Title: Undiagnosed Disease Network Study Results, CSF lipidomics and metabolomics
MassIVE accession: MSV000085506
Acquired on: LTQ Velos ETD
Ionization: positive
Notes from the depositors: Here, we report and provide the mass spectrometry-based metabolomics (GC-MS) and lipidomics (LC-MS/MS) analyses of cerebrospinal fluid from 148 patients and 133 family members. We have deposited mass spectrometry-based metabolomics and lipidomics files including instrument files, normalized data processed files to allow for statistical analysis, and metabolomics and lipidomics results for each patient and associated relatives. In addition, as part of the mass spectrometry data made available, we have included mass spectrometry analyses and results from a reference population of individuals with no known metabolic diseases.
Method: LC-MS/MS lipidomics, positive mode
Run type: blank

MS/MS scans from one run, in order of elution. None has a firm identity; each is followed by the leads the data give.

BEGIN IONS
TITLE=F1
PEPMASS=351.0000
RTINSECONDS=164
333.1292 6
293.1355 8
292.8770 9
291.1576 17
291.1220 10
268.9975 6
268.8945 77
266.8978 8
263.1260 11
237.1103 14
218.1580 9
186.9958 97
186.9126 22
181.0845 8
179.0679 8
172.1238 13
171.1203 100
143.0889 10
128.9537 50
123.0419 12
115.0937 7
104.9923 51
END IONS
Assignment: Likely salt cluster ion: C8H12O8Na5+. This scan alone may not settle the call.

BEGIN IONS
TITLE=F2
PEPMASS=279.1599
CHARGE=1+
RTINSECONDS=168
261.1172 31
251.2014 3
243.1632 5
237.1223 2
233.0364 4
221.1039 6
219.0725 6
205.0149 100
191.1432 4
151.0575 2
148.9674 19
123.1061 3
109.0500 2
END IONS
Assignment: Composition C16H23O4+; not identified further. This scan alone may not settle the call. Some main peaks are unassigned, so the spectrum may be mixed.

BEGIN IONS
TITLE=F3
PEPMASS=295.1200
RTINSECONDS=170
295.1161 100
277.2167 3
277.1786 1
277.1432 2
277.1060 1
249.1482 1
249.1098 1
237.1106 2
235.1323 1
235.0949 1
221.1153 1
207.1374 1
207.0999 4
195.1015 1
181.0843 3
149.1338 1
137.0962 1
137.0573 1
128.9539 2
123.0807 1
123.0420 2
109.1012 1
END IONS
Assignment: Low-mass fragments fit 149.1338 C11H17+, 109.1012 C8H13+. Formula: undetermined. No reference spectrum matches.

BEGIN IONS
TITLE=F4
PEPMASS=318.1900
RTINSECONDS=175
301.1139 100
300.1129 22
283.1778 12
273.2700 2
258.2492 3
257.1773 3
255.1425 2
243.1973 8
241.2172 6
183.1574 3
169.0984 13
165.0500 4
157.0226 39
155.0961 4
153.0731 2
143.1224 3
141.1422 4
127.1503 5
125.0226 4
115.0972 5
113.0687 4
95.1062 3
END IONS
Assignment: Composition C15H28NO6+; not identified further. This scan alone may not settle the call. Some main peaks are unassigned, so the spectrum may be mixed.

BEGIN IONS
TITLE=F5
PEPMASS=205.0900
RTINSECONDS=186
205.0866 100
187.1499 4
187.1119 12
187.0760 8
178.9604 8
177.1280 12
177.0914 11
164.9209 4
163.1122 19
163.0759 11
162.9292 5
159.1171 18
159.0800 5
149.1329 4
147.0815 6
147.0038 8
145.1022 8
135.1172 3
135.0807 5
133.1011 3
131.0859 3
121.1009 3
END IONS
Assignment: Low-mass fragments fit 133.1011 C10H13+. Formula: undetermined. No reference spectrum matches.

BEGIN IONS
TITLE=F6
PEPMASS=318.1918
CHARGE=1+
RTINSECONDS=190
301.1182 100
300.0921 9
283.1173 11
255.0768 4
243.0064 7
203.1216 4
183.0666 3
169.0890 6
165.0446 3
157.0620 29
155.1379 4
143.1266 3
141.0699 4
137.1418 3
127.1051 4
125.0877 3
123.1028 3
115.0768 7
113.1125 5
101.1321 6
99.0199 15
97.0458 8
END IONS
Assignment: Composition C15H28NO6+; not identified further. This scan alone may not settle the call. Some main peaks are unassigned, so the spectrum may be mixed.

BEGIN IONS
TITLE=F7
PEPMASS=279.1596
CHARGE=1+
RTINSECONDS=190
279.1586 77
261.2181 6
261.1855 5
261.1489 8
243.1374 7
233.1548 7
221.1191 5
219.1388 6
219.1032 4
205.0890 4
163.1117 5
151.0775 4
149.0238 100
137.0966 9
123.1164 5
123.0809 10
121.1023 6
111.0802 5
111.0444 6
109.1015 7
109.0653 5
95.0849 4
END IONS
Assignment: C16H23O4+; most likely C16H22O4 as [M+H]+. No structure assigned.
Ranked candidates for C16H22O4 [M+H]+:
  Dibutyl phthalate, CCCCOC(=O)c1ccccc1C(=O)OCCCC (0.30)
  Octyl hydrogen phthalate, CCCCCCCCOC(=O)c1ccccc1C(=O)O (0.07)
  Diisobutyl phthalate, CC(C)COC(=O)c1ccccc1C(=O)OCC(C)C (0.06)
  none of these (0.57)

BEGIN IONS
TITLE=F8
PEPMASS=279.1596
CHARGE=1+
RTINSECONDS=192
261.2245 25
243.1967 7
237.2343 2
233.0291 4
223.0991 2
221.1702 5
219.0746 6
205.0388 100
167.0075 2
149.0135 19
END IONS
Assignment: Composition C16H23O4+; not identified further. This scan alone may not settle the call. Some main peaks are unassigned, so the spectrum may be mixed.

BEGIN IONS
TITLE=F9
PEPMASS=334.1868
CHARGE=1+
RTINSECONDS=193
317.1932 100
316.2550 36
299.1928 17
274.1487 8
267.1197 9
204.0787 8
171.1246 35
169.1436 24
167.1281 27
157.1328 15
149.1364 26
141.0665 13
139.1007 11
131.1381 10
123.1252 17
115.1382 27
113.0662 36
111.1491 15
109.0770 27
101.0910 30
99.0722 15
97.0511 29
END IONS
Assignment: Tentative composition C15H28NO7+. This scan alone may not settle the call. Some main peaks are unassigned, so the spectrum may be mixed.

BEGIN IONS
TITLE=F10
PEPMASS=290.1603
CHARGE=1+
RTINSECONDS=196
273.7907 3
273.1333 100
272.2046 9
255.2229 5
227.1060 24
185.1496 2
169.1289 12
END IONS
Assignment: Mass differences fit NH3 to 273.1333. C13H24NO6+; most likely C13H20O6 as [M+NH4]+. No structure assigned. This scan alone may not settle the call.
Ranked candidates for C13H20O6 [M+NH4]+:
  6,8-dioxotridecanedioic acid, O=C(O)CCCCC(=O)CC(=O)CCCCC(=O)O (0.04)
  CCC1CC(=O)OC(C)CC(=O)OC(C)CC(=O)O1 (0.03)
  CC(C)(CC(=O)CC(=O)CC(C)(C)C(=O)O)C(=O)O (in silico) (0.03)
  none of these (0.90)

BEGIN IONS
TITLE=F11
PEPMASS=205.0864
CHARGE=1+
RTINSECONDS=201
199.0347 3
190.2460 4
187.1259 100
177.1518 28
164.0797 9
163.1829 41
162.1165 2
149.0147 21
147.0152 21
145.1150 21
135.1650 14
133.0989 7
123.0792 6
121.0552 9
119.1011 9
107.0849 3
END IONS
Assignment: Tentative composition C12H13O3+. This scan alone may not settle the call. Some main peaks are unassigned, so the spectrum may be mixed.

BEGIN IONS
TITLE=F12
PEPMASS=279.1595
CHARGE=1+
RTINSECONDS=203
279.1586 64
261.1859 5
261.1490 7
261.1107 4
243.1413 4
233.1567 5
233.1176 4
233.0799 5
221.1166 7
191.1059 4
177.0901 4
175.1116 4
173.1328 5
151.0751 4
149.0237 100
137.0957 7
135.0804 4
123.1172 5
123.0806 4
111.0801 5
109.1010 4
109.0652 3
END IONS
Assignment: C16H23O4+; most likely C16H22O4 as [M+H]+. No structure assigned.
Ranked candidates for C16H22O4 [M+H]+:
  Dibutyl phthalate, CCCCOC(=O)c1ccccc1C(=O)OCCCC (0.16)
  bis(prop-1-ynyl) decanedioate, CC#COC(=O)CCCCCCCCC(=O)OC#CC (0.04)
  none of these (0.80)

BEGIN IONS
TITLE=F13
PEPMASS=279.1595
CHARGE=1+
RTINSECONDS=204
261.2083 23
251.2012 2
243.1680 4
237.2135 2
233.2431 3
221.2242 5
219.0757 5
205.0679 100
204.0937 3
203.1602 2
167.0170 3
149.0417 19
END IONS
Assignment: Composition C16H23O4+; not identified further. This scan alone may not settle the call. Some main peaks are unassigned, so the spectrum may be mixed.

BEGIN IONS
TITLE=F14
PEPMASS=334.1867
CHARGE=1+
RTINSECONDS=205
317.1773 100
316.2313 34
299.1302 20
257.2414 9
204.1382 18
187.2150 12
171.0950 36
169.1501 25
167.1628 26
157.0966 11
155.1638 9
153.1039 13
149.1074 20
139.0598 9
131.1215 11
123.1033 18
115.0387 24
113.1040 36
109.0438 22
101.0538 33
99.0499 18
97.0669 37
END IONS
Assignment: Composition C15H28NO7+; not identified further. This scan alone may not settle the call. Some main peaks are unassigned, so the spectrum may be mixed.

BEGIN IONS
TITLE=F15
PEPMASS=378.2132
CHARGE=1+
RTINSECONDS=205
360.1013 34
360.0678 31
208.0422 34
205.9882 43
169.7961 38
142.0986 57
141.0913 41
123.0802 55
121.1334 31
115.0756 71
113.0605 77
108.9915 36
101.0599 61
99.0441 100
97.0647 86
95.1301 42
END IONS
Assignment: Tentative composition C17H32NO8+. This spectrum alone may not be enough to confirm it.
